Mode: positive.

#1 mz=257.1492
98.0963	100	C6H12N+
98.0600	30	C5H8NO+
84.0807	21	C5H10N+
139.0871	13	C7H11N2O+
70.0651	12	C4H8N+
Interpretation: Ion C12H21N2O4+, likely [M+H]+ of C12H20N2O4; structure open. Class: Carboxylic acids and derivatives. tR 16.7 min. Energy setting: 50.
Possible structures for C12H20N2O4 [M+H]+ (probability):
- CCC(C)C(NC(=O)CN1CCCC1=O)C(=O)O 0.10
- CC(C)CC(NC(=O)C1CCCN1C=O)C(=O)O (in silico) 0.06
- CCC(C)C(NC(=O)C1CCCN1C=O)C(=O)O (in silico) 0.05
- CC(C)CC(NC(=O)CN1CCCC1=O)C(=O)O 0.03
- other 0.76

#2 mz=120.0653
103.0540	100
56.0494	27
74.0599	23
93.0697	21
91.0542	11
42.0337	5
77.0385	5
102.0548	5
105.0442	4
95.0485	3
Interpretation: Composition C4H10NO3+; not identified further. tR 16.7 min. Energy setting: 50.

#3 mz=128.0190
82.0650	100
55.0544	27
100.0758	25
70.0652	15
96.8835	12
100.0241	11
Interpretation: Losses from the precursor: CO to 100.0241. tR 16.7 min. Energy setting: 50.

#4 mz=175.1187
70.0650	100	C4H8N+
112.0758	83
84.0806	57	C5H10N+ loss of CH5N3O2
60.0555	25
116.0702	23	C5H10NO2+ loss of CH5N3
130.0646	17
64.0347	15
Interpretation: Likely Arginine, NC(N)=NCCCC(N)C(=O)O (C6H14N4O2, [M+H]+). Class: Carboxylic acids and derivatives. The spectrum may be mixed. tR 16.6 min. Energy setting: 50.
Possible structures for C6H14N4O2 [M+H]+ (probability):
- Arginine, NC(N)=NCCCC(N)C(=O)O 0.74
- other 0.26

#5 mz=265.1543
84.0807	100	C5H10N+
120.0812	90	C8H10N+
112.1128	34	C7H14N+
191.1547	32	C12H19N2+ loss of C2H2O3
129.1383	32	C7H17N2+
72.0808	31	C4H10N+
Interpretation: Ion C14H21N2O3+, likely [M+H]+ of C14H20N2O3; structure open. The spectrum may be mixed. tR 16.7 min. Energy setting: 50.

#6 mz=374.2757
84.0807	100	C5H10N+
129.1017	44	C6H13N2O+
143.8186	23
184.0039	22
Interpretation: Ion C17H36N5O4+, likely [M+H]+ of C17H35N5O4; structure open. tR 16.7 min. Energy setting: 50.
Possible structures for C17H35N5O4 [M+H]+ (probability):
- lysylvalyllysine, CC(C)C(NC(=O)C(N)CCCCN)C(=O)NC(CCCCN)C(=O)O 0.37
- Lys-Lys-Val, CC(C)C(NC(=O)C(CCCCN)NC(=O)C(N)CCCCN)C(=O)O 0.06
- valyllysyllysine, CC(C)C(N)C(=O)NC(CCCCN)C(=O)NC(CCCCN)C(=O)O 0.04
- other 0.53

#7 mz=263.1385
70.0650	100	C4H8N+
65.0351	5
218.2040	5
71.0795	5
Interpretation: Ion formula probably C14H19N2O3+. tR 16.7 min. Energy setting: 50.
Possible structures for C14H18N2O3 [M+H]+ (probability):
- Prolylyphenylalanine, O=C(O)C(Cc1ccccc1)NC(=O)C1CCCN1 0.19
- other 0.81

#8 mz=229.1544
70.0650	100	C4H8N+
Interpretation: Ion formula probably C11H21N2O3+. Class: Carboxylic acids and derivatives. tR 16.7 min. Energy setting: 50.
Possible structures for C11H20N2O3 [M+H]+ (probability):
- Pro-ile, CCC(C)C(NC(=O)C1CCCN1)C(=O)O 0.15
- other 0.85

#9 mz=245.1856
86.0963	100	C5H12N+
70.0651	25	C4H8N+
69.0698	11	C5H9+
154.0732	7
99.0704	6
69.0344	5	C4H5O+
Interpretation: [M+H]+ of C12H24N2O3; a weak lead is H-Leu-Ile-OH, CCC(C)C(NC(=O)C(N)CC(C)C)C(=O)O or something close to it. Class: Carboxylic acids and derivatives. tR 16.7 min. Energy setting: 50.

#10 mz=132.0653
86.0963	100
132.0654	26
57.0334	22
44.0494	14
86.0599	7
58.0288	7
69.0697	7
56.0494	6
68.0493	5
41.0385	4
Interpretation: Composition C5H10NO3+; not identified further. Some main peaks are unassigned, so the spectrum may be mixed. The spectrum may be mixed. tR 16.7 min. Energy setting: 50.

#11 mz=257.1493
98.0963	100	C6H12N+
98.0601	24	C5H8NO+
70.0652	15	C4H8N+
84.0808	12	C5H10N+
54.9627	8
Interpretation: Ion C12H21N2O4+, likely [M+H]+ of C12H20N2O4; structure open. Class: Carboxylic acids and derivatives. tR 16.6 min. Energy setting: 50.
Possible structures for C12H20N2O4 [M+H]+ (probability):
- CCC(C)C(NC(=O)CN1CCCC1=O)C(=O)O 0.10
- CC(C)CC(NC(=O)C1CCCN1C=O)C(=O)O (in silico) 0.06
- CCC(C)C(NC(=O)C1CCCN1C=O)C(=O)O (in silico) 0.05
- CC(C)CC(NC(=O)CN1CCCC1=O)C(=O)O 0.03
- other 0.76

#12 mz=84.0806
84.0806	100	C5H10N+ precursor
56.0493	23	C3H6N+ loss of C2H4
45.9458	2
47.9035	2
42.0337	2	C2H4N+ loss of C3H6
Interpretation: Ion C5H10N+, likely [M+H]+ of C5H9N; structure open. tR 16.7 min. Energy setting: 50.

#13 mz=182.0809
136.0758	100	C8H10NO+ loss of CH2O2
91.0544	64	C7H7+ loss of C2H5NO3
119.0494	58	C8H7O+ loss of CH5NO2
95.0494	51	C6H7O+ loss of C3H5NO2
137.9711	35
Interpretation: [M+H]+ of C9H11NO3; a weak lead is Tyrosine, NC(Cc1ccc(O)cc1)C(=O)O or something close to it. tR 16.7 min. Energy setting: 50.
Possible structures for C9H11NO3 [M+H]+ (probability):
- Tyrosine, NC(Cc1ccc(O)cc1)C(=O)O 0.43
- 3-Hydroxyphenylalanine, NC(Cc1cccc(O)c1)C(=O)O 0.06
- o-Tyrosine, NC(Cc1ccccc1O)C(=O)O 0.03
- other 0.48

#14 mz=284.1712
110.0711	100	C5H8N3+
83.0602	10	C4H7N2+
84.0806	8	C5H10N+
93.0448	8	C5H5N2+
156.0769	6	C6H10N3O2+
129.1020	4
Interpretation: [M+H]+ of C12H21N5O3; a weak lead is Histidinyl-Lysine, NCCCCC(NC(=O)C(N)Cc1c[nH]cn1)C(=O)O or something close to it. Class: Carboxylic acids and derivatives. tR 16.7 min. Energy setting: 50.
Possible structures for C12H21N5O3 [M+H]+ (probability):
- Histidinyl-Lysine, NCCCCC(NC(=O)C(N)Cc1c[nH]cn1)C(=O)O 0.33
- lysylhistidine, NCCCCC(N)C(=O)NC(Cc1cnc[nH]1)C(=O)O 0.14
- other 0.53

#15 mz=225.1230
58.0650	100	C3H8N+
225.1261	44
84.0443	42	C4H6NO+
86.0964	40	C5H12N+
168.0689	40
219.9838	39
Interpretation: Ion C11H17N2O3+, likely [M+H]+ of C11H16N2O3; structure open. The spectrum may be mixed. tR 16.7 min. Energy setting: 50.

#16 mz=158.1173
112.1117	100	C7H14N+ loss of CH2O2
158.1175	39	C8H16NO2+ precursor
56.0494	20	C3H6N+
84.0437	16	C4H6NO+ loss of C4H10O
115.8722	11
Interpretation: Ion C8H16NO2+, likely [M+H]+ of C8H15NO2; structure open. Class: Carboxylic acids and derivatives. tR 16.7 min. Energy setting: 50.

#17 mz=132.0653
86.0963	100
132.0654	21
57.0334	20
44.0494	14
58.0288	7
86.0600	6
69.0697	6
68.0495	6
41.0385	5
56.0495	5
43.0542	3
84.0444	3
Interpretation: Composition C5H10NO3+; not identified further. Some main peaks are unassigned, so the spectrum may be mixed. The spectrum may be mixed. tR 16.6 min. Energy setting: 50.

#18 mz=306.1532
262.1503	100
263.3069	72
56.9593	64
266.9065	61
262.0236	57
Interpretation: Ion formula probably C12H21N5NaO3+. A better scan would help confirm this. Some main peaks are unassigned, so the spectrum may be mixed. tR 16.6 min. Energy setting: 50.

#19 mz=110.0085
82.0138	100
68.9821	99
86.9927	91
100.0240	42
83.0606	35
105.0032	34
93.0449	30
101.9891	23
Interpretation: Reads as magnesium adduct ion (MgC3H4NO2+). tR 16.7 min. Energy setting: 50.

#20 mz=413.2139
110.0710	100	C5H8N3+
84.0808	23	C5H10N+
129.1024	10	C6H13N2O+
232.0761	8
Interpretation: [M+H]+ of C17H28N6O6; a weak lead is histidylglutamyllysine, NCCCCC(NC(=O)C(CCC(=O)O)NC(=O)C(N)Cc1cnc[nH]1)C(=O)O or something close to it. tR 16.7 min. Energy setting: 50.

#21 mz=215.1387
70.0650	100	C4H8N+
Interpretation: Likely H-Pro-Val-OH, CC(C)C(NC(=O)C1CCCN1)C(=O)O or a close isomer (C10H18N2O3, [M+H]+). Class: Carboxylic acids and derivatives. tR 16.7 min. Energy setting: 50.
Possible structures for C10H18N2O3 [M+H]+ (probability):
- H-Pro-Val-OH, CC(C)C(NC(=O)C1CCCN1)C(=O)O 0.78
- other 0.22

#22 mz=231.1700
72.0807	100	C4H10N+
86.0963	85	C5H12N+
55.0542	15	C4H7+
178.9363	5
69.0698	4	C5H9+
Interpretation: [M+H]+ of C11H22N2O3; a weak lead is ValylIsoleucine, CCC(C)C(NC(=O)C(N)C(C)C)C(=O)O or something close to it. Class: Carboxylic acids and derivatives. tR 16.7 min. Energy setting: 50.

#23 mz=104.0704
56.0493	100	C3H6N+ loss of CH4O2
61.0105	55
58.0649	8	C3H8N+ loss of CH2O2
57.0334	6	C3H5O+ loss of CH5NO
87.0442	4	C4H7O2+ loss of NH3
104.0712	4	C4H10NO2+ precursor
Interpretation: Ion C4H10NO2+, likely [M+H]+ of C4H9NO2; structure open. tR 16.7 min. Energy setting: 50.
Possible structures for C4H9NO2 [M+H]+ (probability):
- (3-aminooxetan-3-yl)methanol, NC1(CO)COC1 0.11
- other 0.89

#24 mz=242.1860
225.1588	100	C12H21N2O2+ loss of NH3
86.0964	60	C5H12N+
84.0807	50	C5H10N+
141.1021	38	C7H13N2O+
85.0396	31	C3H5N2O+
197.1650	31	C11H21N2O+ loss of CH3NO
200.9746	26
113.1075	24	C6H13N2+
234.8042	21
52.9965	20
193.8366	18
Interpretation: Ion C12H24N3O2+, likely [M+H]+ of C12H23N3O2; structure open. The spectrum may be mixed. tR 16.7 min. Energy setting: 50.
Possible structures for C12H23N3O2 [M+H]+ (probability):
- 3-(4-aminobutyl)-6-(2-methylpropyl)piperazine-2,5-dione, CC(C)CC1NC(=O)C(CCCCN)NC1=O 0.34
- 3-(4-aminobutyl)-6-[(2S)-butan-2-yl]piperazine-2,5-dione, CCC(C)C1NC(=O)C(CCCCN)NC1=O (in silico) 0.12
- other 0.54

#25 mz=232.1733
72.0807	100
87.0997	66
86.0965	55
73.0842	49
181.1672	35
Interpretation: [M+H]+ of C11H22N2O3; a weak lead is ValylIsoleucine, CCC(C)C(NC(=O)C(N)C(C)C)C(=O)O or something close to it. Class: Carboxylic acids and derivatives. What was isolated is the M+1 isotope of that ion. tR 16.6 min. Energy setting: 50.

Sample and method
Organism or sample type: Escherichia coli
Mass spectrometer: Thermo Orbitrap Exploris 240
Dose: 4x MIC
Time: 4 h
Strain: clinical isolate
Material: culture supernatant
Title: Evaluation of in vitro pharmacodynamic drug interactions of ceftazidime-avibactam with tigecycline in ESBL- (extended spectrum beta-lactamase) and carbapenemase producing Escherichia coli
